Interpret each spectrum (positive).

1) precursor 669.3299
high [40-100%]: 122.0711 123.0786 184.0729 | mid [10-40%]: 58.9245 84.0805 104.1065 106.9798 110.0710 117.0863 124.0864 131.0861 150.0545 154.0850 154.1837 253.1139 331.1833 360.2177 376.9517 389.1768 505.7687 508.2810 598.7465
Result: Fragments with one fitting formula: 150.0545 C8H8NO2+, 124.0864 C6H10N3+, 122.0711 C6H8N3+, 110.0710 C5H8N3+, 104.1065 C5H14NO+, 84.0805 C5H10N+. Observed at 9.8 min.

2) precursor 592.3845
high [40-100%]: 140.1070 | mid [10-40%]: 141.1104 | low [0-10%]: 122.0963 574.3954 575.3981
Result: Tentative composition C33H54NO8+. This scan alone may not settle the call. (p = 0.89). Observed at 10.0 min.
Assigned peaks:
- 140.1070 = C8H14NO+

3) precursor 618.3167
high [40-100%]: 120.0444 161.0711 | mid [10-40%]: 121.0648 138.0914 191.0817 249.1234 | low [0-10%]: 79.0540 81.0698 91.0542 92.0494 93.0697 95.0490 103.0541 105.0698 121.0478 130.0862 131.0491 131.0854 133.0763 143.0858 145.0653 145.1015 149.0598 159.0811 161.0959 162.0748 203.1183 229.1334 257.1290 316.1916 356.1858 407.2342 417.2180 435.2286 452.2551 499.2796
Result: Ion C35H44N3O7+, likely [M+H]+ of C35H43N3O7; structure open. (p = 0.85). Observed at 10.5 min.
Assigned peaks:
- 92.0494 = C6H6N+
- 93.0697 = C7H9+
- 95.0490 = C6H7O+
- 103.0541 = C8H7+
- 105.0698 = C8H9+
- 120.0444 = C7H6NO+
- 121.0648 = C8H9O+
- 131.0491 = C9H7O+
- 131.0854 = C10H11+
- 133.0763 = C8H9N2+
- 138.0914 = C8H12NO+
- 143.0858 = C11H11+
- 145.0653 = C10H9O+
- 145.1015 = C11H13+
- 149.0598 = C9H9O2+
- 161.0711 = C9H9N2O+
- 191.0817 = C10H11N2O2+
- 203.1183 = C12H15N2O+
- 229.1334 = C14H17N2O+
- 249.1234 = C13H17N2O3+
- 257.1290 = C15H17N2O2+
- 356.1858 = C21H26NO4+
- 435.2286 = C26H31N2O4+ loss of C9H13NO3
- 452.2551 = C26H34N3O4+ loss of C9H10O3

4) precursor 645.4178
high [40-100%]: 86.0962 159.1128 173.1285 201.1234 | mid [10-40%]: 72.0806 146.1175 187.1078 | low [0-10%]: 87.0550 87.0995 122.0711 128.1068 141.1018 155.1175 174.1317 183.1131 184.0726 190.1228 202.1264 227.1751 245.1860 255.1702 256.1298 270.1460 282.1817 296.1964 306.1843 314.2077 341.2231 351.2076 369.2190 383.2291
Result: Tentative formulas, best first: C30H57N6O9+ (95% of fragment height). Top candidate: [M+H]+ of C30H56N6O9. If C30H57N6O9+: main product ions: 383.2291 C18H31N4O5+, 314.2077 C15H28N3O4+, 296.1964 C15H26N3O3+, 282.1817 C14H24N3O3+, 256.1298 C11H18N3O4+, 255.1702 C13H23N2O3+, 245.1860 C12H25N2O3+, 227.1751 C12H23N2O2+, 201.1234 C9H17N2O3+, 187.1078 C8H15N2O3+, 183.1131 C9H15N2O2+, 173.1285 C8H17N2O2+, 159.1128 C7H15N2O2+, 146.1175 C7H16NO2+, 86.0962 C5H12N+, 72.0806 C4H10N+. Observed at 10.5 min.

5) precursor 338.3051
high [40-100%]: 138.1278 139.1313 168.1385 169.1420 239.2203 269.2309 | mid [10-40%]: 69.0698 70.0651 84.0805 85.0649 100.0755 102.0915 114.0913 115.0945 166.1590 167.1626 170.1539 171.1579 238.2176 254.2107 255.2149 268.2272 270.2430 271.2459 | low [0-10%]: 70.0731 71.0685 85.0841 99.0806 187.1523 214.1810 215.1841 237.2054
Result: The ion is C21H40NO2+. This scan alone may not settle the call. (p = 0.96). Observed at 11.0 min.
Assigned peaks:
- 69.0698 = C5H9+
- 70.0651 = C4H8N+
- 84.0805 = C5H10N+
- 85.0649 = C5H9O+
- 99.0806 = C6H11O+
- 100.0755 = C5H10NO+
- 102.0915 = C5H12NO+
- 114.0913 = C6H12NO+
- 138.1278 = C9H16N+
- 166.1590 = C11H20N+ loss of C10H20O2
- 168.1385 = C10H18NO+ loss of C11H22O
- 170.1539 = C10H20NO+ loss of C11H20O
- 214.1810 = C12H24NO2+ loss of C9H16
- 254.2107 = C15H28NO2+ loss of C6H12
- 268.2272 = C16H30NO2+ loss of C5H10
- 270.2430 = C16H32NO2+ loss of C5H8

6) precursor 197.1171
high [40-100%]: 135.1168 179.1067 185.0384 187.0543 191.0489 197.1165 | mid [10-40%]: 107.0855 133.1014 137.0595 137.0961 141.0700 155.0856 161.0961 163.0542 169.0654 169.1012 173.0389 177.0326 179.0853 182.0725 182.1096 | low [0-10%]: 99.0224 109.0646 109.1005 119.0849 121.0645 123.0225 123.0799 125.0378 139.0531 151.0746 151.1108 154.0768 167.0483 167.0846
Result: Likely Loliolide, CC1(C)CC(O)CC2(C)OC(=O)C=C12 or a close isomer (C11H16O3, [M+H]+). Observed at 11.1 min.

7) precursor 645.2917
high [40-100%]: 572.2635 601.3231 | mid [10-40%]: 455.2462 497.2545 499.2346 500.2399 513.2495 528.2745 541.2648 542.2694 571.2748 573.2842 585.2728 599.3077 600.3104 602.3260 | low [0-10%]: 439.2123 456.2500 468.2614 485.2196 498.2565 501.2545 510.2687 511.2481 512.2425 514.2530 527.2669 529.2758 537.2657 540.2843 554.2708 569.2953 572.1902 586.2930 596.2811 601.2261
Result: Ion C35H41N4O8+, likely [M+H]+ of C35H40N4O8; structure open. This scan alone may not settle the call. (p = 0.85). Observed at 11.3 min.
Assigned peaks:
- 455.2462 = C30H33NO3+•
- 456.2500 = C25H34N3O5+ loss of C10H7NO3
- 499.2346 = C29H31N4O4+ loss of C6H10O4
- 500.2399 = C26H34N3O7+ loss of C9H7NO
- 501.2545 = C34H33N2O2+ loss of CH8N2O6
- 512.2425 = C32H34NO5+ loss of C3H7N3O3
- 513.2495 = C30H33N4O4+ loss of C5H8O4
- 528.2745 = C33H38NO5+ loss of C2H3N3O3
- 541.2648 = C28H37N4O7+ loss of C7H4O
- 572.2635 = C34H38NO7+ loss of CH3N3O

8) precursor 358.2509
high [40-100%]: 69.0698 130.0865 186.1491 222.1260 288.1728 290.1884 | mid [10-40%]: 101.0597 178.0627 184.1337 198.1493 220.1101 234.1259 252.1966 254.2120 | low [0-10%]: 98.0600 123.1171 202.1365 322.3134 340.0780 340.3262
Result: Likely calcium adduct ion: CaC17H38N2O3+. (p = 0.50). Observed at 11.3 min.

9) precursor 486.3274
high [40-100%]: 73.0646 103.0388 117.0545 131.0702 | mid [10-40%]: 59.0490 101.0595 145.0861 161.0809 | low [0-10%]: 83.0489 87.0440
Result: Tentative formulas, best first: C22H48NO10+ (100% of fragment height). Top candidate: [M+NH4]+ of C22H44O10. If C22H48NO10+: main product ions: 161.0809 C7H13O4+, 145.0861 C7H13O3+, 131.0702 C6H11O3+, 117.0545 C5H9O3+, 103.0388 C4H7O3+, 101.0595 C5H9O2+, 87.0440 C4H7O2+, 83.0489 C5H7O+, 73.0646 C4H9O+, 59.0490 C3H7O+. Observed at 11.4 min.

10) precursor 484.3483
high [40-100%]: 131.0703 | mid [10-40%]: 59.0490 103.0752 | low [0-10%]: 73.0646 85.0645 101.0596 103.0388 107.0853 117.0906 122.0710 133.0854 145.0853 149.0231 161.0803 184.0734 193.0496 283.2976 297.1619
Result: Ion C23H50NO9+, likely [M+NH4]+ of C23H46O9; structure open. (p = 0.89). Observed at 11.8 min.
Assigned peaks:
- 59.0490 = C3H7O+
- 101.0596 = C5H9O2+
- 103.0388 = C4H7O3+
- 103.0752 = C5H11O2+
- 117.0906 = C6H13O2+
- 131.0703 = C6H11O3+
- 161.0803 = C7H13O4+

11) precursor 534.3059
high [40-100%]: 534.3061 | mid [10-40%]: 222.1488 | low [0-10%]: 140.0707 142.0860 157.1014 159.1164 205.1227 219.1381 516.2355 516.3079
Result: Fragments with one fitting formula: 159.1164 C12H15+, 157.1014 C12H13+, 142.0860 C7H12NO2+, 140.0707 C7H10NO2+. Observed at 11.8 min.

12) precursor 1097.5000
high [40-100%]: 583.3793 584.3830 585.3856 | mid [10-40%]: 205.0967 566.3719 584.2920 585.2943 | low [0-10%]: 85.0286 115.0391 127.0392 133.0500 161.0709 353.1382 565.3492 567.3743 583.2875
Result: Fragments with one fitting formula: 133.0500 C5H9O4+, 127.0392 C6H7O3+, 115.0391 C5H7O3+, 85.0286 C4H5O2+. Observed at 12.1 min.

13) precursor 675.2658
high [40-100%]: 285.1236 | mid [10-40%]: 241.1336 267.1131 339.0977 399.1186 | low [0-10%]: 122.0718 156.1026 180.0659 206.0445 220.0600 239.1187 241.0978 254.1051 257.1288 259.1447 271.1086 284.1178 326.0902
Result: Ion C35H39N4O10+, likely [M+H]+ of C35H38N4O10; structure open. Class: Tetrapyrroles and derivatives. (p = 0.83). Observed at 12.7 min.
Assigned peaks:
- 206.0445 = C10H8NO4+
- 220.0600 = C11H10NO4+
- 241.0978 = C14H13N2O2+
- 241.1336 = C15H17N2O+
- 267.1131 = C16H15N2O2+
- 285.1236 = C16H17N2O3+
- 339.0977 = C18H15N2O5+
- 399.1186 = C20H19N2O7+

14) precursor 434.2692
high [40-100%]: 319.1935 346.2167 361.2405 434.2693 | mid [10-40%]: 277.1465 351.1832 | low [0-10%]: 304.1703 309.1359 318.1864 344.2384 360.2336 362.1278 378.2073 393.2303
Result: Tentative composition C28H36NO3+. (p = 0.88). Observed at 12.9 min.
Assigned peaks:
- 277.1465 = C19H19NO+•
- 304.1703 = C21H22NO+ loss of C7H14O2
- 309.1359 = C19H19NO3+•
- 319.1935 = C22H25NO+•
- 346.2167 = C24H28NO+ loss of C4H8O2
- 351.1832 = C22H25NO3+•
- 361.2405 = C25H31NO+•
- 434.2693 = C28H36NO3+ precursor

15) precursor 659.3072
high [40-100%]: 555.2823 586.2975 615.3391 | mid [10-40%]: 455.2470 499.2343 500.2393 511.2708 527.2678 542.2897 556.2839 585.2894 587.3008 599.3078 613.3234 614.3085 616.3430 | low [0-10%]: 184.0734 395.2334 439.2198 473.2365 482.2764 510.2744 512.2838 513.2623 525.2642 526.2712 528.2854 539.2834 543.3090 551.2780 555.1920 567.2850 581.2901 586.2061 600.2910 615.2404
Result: Tentative composition C36H43N4O8+. This scan alone may not settle the call. Observed at 13.2 min.

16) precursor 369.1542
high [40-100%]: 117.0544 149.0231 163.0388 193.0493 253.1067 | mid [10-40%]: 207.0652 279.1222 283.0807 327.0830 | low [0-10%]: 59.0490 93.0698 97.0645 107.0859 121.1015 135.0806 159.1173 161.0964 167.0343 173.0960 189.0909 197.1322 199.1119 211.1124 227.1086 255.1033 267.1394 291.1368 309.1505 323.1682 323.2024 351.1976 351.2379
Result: Ion C18H25O8+, likely [M+H]+ of C18H24O8; structure open. (p = 0.89). Observed at 13.3 min.
Assigned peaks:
- 59.0490 = C3H7O+
- 93.0698 = C7H9+
- 97.0645 = C6H9O+
- 107.0859 = C8H11+
- 117.0544 = C5H9O3+
- 121.1015 = C9H13+
- 135.0806 = C9H11O+
- 149.0231 = C8H5O3+
- 159.1173 = C12H15+
- 161.0964 = C11H13O+
- 163.0388 = C9H7O3+
- 167.0343 = C8H7O4+
- 173.0960 = C12H13O+ loss of C6H12O7
- 189.0909 = C12H13O2+ loss of C6H12O6
- 193.0493 = C10H9O4+ loss of C8H16O4
- 197.1322 = C15H17+ loss of C3H8O8
- 199.1119 = C14H15O+ loss of C4H10O7
- 207.0652 = C11H11O4+ loss of C7H14O4
- 211.1124 = C15H15O+ loss of C3H10O7
- 253.1067 = C13H17O5+ loss of C5H8O3
- 279.1222 = C15H19O5+ loss of C3H6O3
- 283.0807 = C13H15O7+ loss of C5H10O

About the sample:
Source given for the study: environmental samples
Instrument: Q Exactive
Preparation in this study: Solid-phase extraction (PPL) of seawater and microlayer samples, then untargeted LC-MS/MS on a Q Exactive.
Extract: solid-phase extraction (PPL)
Material: total organic matter
Setting: seaspray mesocosm
Study: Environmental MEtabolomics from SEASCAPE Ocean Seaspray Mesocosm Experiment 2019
